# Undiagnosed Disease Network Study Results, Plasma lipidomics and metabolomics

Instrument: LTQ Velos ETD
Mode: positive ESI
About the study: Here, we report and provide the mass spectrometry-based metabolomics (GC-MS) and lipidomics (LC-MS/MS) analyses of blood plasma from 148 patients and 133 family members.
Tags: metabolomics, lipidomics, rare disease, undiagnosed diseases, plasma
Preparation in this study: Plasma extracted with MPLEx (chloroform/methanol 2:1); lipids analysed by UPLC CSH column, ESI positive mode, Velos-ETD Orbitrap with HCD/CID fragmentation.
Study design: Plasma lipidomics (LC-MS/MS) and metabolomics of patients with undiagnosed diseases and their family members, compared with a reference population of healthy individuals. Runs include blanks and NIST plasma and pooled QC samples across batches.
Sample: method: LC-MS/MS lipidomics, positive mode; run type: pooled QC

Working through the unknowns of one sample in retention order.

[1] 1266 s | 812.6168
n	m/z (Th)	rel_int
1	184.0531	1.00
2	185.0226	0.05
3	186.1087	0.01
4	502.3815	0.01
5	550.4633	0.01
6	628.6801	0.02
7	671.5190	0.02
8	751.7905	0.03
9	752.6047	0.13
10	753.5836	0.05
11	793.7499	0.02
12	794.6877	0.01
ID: Best ion formula, uncertain: C46H87NO8P+. Confidence 0.64.

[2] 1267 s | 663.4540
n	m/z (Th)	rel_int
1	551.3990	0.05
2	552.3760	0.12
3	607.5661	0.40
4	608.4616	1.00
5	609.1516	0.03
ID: The ion is C42H64O4P+. This scan alone may not settle the call. Some main peaks are unassigned, so the spectrum may be mixed.

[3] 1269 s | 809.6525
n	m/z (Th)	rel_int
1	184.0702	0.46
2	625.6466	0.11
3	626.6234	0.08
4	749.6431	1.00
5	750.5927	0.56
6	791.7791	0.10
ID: Best ion formula, uncertain: C47H90N2O6P+.

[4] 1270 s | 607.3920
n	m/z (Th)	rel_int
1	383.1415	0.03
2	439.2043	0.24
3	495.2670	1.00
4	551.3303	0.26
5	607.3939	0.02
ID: Losses from the precursor: C4H8 to 551.3303. Likely formula C38H55O4P ([M+H]+, ion C38H56O4P+). Likely class: Organic phosphoric acids and derivatives. Confidence 0.88.
Structure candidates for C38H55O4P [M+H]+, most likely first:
CC(C)(C)c1ccc(OP(=O)(Oc2ccc(C(C)(C)C)cc2C(C)(C)C)Oc2ccc(C(C)(C)C)cc2C(C)(C)C)cc1 (in silico): 16%
(2-tert-butylphenyl) bis(2,4-ditert-butylphenyl) phosphate, CC(C)(C)c1ccc(OP(=O)(Oc2ccccc2C(C)(C)C)Oc2ccc(C(C)(C)C)cc2C(C)(C)C)c(C(C)(C)C)c1: 4%
none of these: 80%

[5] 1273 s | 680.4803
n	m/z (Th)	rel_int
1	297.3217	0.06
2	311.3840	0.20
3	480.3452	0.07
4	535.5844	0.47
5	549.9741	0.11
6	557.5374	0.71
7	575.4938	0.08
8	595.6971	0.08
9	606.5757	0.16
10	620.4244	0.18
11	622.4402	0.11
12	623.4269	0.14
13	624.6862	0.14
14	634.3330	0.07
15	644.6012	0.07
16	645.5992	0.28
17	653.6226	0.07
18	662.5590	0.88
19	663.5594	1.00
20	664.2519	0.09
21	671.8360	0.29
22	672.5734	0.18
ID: Best ion formula, uncertain: C42H67NO4P+. This ion alone may not settle the call.

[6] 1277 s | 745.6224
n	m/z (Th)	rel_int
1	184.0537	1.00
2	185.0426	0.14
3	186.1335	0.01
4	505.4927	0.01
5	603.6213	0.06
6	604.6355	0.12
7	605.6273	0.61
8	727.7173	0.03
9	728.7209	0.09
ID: The ion is C42H86N2O6P+. This scan alone may not settle the call.

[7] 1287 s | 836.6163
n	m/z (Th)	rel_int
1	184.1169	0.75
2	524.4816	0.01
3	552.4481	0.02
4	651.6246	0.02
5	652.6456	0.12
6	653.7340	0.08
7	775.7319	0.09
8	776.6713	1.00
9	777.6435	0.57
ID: Best ion formula, uncertain: C48H87NO8P+. Some main peaks are unassigned, so the spectrum may be mixed.

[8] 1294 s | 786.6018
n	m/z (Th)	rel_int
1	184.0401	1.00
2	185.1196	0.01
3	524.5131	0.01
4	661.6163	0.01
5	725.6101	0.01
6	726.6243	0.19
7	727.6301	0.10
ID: Best ion formula, uncertain: C44H85NO8P+. Likely class: Glycerophospholipids. Confidence 0.85.

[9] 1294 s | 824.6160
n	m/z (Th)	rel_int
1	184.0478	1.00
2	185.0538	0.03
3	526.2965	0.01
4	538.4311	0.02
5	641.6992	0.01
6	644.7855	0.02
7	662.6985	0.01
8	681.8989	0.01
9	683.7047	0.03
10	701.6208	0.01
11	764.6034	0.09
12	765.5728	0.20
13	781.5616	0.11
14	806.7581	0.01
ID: Best ion formula, uncertain: C47H87NO8P+. This scan alone may not settle the call.

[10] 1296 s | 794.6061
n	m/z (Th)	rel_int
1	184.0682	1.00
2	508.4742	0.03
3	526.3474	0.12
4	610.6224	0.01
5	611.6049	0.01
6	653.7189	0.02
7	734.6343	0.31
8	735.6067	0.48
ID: The ion is C46H85NO7P+. Some main peaks are unassigned, so the spectrum may be mixed.

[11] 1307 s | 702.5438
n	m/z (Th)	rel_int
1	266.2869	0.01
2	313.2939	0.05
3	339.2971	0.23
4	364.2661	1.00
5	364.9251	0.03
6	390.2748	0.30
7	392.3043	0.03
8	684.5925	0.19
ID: Best ion formula, uncertain: C39H77NO7P+. This scan alone may not settle the call.

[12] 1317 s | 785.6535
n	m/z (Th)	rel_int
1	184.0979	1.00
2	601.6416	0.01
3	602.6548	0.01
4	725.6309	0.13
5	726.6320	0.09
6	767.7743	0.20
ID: Losses from the precursor: C2H4O2 to 725.6309. Likely formula C45H89N2O6P ([M+H]+, ion C45H90N2O6P+). This scan alone may not settle the call. Confidence 0.79.

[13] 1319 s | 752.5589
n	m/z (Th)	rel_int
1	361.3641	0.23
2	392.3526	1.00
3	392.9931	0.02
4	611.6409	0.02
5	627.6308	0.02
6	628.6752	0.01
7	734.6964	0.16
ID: The ion is C43H79NO7P+. Likely class: Glycerophospholipids. This scan alone may not settle the call. Confidence 0.96.

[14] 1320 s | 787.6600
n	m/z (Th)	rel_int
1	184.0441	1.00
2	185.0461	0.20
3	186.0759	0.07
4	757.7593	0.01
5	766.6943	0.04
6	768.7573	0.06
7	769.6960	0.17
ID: Best ion formula, uncertain: C45H90N2O6P+. What was isolated is the M+2 isotope of that ion. Confidence 0.52.

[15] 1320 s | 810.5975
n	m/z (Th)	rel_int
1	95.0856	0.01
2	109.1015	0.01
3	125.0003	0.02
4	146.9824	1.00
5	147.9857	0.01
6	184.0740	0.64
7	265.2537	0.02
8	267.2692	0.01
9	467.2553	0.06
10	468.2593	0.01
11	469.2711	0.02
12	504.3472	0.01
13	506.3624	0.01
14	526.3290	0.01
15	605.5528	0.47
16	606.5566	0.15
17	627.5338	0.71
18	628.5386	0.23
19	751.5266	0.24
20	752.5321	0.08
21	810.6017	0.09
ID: Losses from the precursor: C3H9N to 751.5266. The ion is C44H86NNaO8P+. This scan alone may not settle the call. Confidence 0.92.

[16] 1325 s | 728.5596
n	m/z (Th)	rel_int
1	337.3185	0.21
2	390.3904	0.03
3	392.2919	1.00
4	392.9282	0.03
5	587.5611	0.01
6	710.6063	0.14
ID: Best ion formula, uncertain: C41H79NO7P+. Likely class: Glycerophospholipids. Confidence 0.82.

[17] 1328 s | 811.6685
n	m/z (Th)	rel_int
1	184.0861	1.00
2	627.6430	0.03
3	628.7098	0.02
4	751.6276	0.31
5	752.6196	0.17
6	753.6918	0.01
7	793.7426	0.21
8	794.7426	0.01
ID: Likely formula C47H91N2O6P ([M+H]+, ion C47H92N2O6P+). This scan alone may not settle the call. Confidence 0.75.

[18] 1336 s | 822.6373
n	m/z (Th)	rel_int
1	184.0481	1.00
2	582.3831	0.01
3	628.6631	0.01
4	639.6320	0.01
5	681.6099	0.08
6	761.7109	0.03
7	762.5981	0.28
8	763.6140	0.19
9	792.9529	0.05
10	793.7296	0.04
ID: Best ion formula, uncertain: C48H89NO7P+. This scan alone may not settle the call.

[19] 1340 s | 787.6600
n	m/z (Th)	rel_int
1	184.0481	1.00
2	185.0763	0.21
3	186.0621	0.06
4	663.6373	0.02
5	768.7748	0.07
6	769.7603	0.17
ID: Best ion formula, uncertain: C45H90N2O6P+. What was isolated is the M+2 isotope of that ion.

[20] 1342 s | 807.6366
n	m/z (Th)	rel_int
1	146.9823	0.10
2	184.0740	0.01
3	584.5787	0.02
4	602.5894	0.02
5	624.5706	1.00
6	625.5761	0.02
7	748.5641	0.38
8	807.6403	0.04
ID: Losses from the precursor: C3H9N to 748.5641. Peaks explained: 748.5641 C42H80NNaO6P+, 146.9823 C2H5NaO4P+. Tentatively the lipid SM 40:2;O2 (C45H89N2O6P, [M+Na]+). Confidence 0.51.

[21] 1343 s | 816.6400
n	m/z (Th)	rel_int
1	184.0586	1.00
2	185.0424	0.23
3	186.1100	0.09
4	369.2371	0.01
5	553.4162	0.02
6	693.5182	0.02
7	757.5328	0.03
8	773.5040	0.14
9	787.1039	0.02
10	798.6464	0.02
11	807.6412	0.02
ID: Best ion formula, uncertain: C46H89NO8P+. What was isolated is the M+2 isotope of that ion.

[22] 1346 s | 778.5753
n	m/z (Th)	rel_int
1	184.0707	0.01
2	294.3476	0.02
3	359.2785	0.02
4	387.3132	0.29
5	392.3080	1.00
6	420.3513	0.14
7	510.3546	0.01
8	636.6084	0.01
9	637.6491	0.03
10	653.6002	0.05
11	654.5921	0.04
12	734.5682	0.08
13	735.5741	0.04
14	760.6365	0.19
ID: The ion is C45H81NO7P+. Likely class: Glycerophospholipids. This scan alone may not settle the call. Confidence 0.98.
